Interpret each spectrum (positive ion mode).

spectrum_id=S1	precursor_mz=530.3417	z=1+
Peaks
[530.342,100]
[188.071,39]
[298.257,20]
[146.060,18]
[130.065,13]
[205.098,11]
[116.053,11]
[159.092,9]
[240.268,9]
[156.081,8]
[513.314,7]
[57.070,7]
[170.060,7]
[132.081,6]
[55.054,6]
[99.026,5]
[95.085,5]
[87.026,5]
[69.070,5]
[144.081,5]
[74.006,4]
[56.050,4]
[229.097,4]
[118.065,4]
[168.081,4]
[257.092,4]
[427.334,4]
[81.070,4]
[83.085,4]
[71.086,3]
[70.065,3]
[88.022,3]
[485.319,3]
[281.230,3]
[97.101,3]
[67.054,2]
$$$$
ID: Precursor loses NH3 to 513.314. Small ions: 81.070 C6H9+, 71.086 C5H11+, 70.065 C4H8N+, 69.070 C5H9+, 67.054 C5H7+, 57.070 C4H9+, 56.050 C3H6N+, 55.054 C4H7+. Elutes at 9.1 min.

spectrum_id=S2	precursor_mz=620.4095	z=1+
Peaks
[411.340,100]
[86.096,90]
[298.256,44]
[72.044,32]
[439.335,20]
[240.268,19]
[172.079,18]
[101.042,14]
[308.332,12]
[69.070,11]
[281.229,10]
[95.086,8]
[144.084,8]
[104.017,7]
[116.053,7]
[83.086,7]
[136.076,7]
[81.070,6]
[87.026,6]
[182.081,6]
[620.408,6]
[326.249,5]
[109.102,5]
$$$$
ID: Small ions: 109.102 C8H13+, 83.086 C6H11+, 81.070 C6H9+, 72.044 C3H6NO+, 69.070 C5H9+. Elutes at 9.1 min.

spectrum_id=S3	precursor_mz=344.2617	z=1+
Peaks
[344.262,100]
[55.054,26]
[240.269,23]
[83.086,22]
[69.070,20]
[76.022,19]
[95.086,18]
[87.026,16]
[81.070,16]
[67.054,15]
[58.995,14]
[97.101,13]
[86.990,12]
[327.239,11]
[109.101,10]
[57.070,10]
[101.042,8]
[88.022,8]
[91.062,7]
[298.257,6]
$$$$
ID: Precursor loses CH2O2 to 298.257. Small ions: 69.070 C5H9+, 67.054 C5H7+, 57.070 C4H9+, 55.054 C4H7+. Elutes at 8.9 min.

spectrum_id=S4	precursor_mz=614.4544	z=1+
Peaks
[104.107,100] (C5H14NO+)
[86.096,46] (C5H12N+)
[614.457,32] (C32H66NNaO6P+ (precursor))
[60.081,14] (C3H10N+)
[125.000,14]
[184.074,12]
[273.286,8]
[312.117,7]
[380.831,6]
[55.058,6]
$$$$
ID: Best ion formula, uncertain: C32H66NNaO6P+. A better scan would help confirm this. (p = 0.75). Elutes at 8.9 min.

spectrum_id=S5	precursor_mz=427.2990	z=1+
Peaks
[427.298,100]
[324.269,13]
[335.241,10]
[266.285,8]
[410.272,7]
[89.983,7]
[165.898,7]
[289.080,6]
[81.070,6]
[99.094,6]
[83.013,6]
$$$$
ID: Best ion formula, uncertain: C26H39N2O3+. Elutes at 8.9 min.

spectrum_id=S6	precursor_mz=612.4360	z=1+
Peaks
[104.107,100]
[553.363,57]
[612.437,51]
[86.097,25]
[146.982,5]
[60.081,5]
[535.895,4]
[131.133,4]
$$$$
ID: Precursor loses C3H9N to 553.363. Small ions: 86.097 C5H12N+, 60.081 C3H10N+. Elutes at 9.1 min.

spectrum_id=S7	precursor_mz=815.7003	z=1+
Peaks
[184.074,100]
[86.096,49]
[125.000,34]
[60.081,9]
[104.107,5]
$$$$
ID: Best ion formula, uncertain: C47H94N2O6P+. The selected precursor is its M+2 isotope peak. Elutes at 9.1 min.

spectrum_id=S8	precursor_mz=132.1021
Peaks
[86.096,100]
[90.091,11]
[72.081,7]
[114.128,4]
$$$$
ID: Precursor loses C2H2O to 90.091, CH2O2 to 86.096. Small ions: 72.081 C4H10N+. Elutes at 9.0 min.

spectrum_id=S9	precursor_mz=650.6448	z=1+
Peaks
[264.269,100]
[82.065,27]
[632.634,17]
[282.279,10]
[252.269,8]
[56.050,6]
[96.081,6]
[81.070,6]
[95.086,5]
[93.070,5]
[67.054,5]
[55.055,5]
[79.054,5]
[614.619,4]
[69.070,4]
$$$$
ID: Precursor loses H2O to 632.634. Small ions: 82.065 C5H8N+, 81.070 C6H9+, 56.050 C3H6N+. Elutes at 9.0 min.

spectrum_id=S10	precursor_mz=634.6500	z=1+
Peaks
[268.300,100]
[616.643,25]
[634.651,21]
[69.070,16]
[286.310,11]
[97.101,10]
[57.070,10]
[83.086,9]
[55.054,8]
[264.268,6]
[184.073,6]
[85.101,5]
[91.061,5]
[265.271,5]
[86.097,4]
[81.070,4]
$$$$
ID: Small ions: 69.070 C5H9+, 57.070 C4H9+, 55.054 C4H7+. Elutes at 9.0 min.

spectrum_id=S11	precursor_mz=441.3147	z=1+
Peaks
[441.315,100] (C27H41N2O3+ (precursor))
[70.065,46] (C4H8N+)
[116.071,32] (C5H10NO2+)
[298.256,17] (C21H32N+)
[116.053,12]
[424.289,8] (C27H38NO3+ loss of NH3)
[55.055,6] (C4H7+)
[156.048,5]
[69.070,5] (C5H9+)
[240.268,5]
[202.053,5]
[56.050,4] (C3H6N+)
[81.070,4] (C6H9+)
[57.070,4] (C4H9+)
[233.046,3]
[71.086,3] (C5H11+)
$$$$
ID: Best ion formula, uncertain: C27H41N2O3+. (p = 0.53). Elutes at 8.9 min.

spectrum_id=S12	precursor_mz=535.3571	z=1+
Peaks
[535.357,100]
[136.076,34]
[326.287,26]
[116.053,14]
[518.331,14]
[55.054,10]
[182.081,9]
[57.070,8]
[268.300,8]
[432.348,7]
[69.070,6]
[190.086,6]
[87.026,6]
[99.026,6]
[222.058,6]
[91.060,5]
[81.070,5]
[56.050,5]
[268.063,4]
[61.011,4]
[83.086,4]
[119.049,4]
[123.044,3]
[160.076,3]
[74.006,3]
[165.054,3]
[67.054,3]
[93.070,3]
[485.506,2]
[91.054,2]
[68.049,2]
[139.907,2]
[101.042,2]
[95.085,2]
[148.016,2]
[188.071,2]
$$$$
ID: Ranked ion formulas (unconfirmed): C25H51N4O6S+ (83% of fragment height). Small ions: 83.086 C6H11+, 69.070 C5H9+, 67.054 C5H7+, 57.070 C4H9+, 56.050 C3H6N+, 55.054 C4H7+. Elutes at 9.1 min.

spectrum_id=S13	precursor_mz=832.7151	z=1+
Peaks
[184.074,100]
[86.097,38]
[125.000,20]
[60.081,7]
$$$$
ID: Tentatively the lipid PC O-40:1 (C48H96NO7P, [M+H]+). The selected precursor is its M+2 isotope peak. (p = 0.51). Elutes at 8.8 min.

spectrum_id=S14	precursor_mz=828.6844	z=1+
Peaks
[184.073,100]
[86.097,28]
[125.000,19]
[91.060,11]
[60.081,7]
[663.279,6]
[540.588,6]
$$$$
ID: Small ions: 86.097 C5H12N+, 60.081 C3H10N+. Elutes at 8.8 min.

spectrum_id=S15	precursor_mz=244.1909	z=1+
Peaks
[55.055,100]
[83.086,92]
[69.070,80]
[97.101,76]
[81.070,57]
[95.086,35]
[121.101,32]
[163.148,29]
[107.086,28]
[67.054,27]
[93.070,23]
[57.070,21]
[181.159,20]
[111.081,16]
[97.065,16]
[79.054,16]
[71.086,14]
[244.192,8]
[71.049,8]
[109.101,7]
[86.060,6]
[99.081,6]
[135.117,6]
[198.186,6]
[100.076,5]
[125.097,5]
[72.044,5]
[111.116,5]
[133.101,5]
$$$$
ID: Small ions: 125.097 C8H13O+, 81.070 C6H9+, 71.086 C5H11+, 69.070 C5H9+, 67.054 C5H7+, 57.070 C4H9+, 55.055 C4H7+. Elutes at 8.9 min.

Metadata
Sample origin: Homo sapiens
Mass spectrometer: Q Exactive
Sample: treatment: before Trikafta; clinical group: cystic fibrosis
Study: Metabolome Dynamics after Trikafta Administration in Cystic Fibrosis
Keywords: Cystic fibrosis, TRIKAFTA
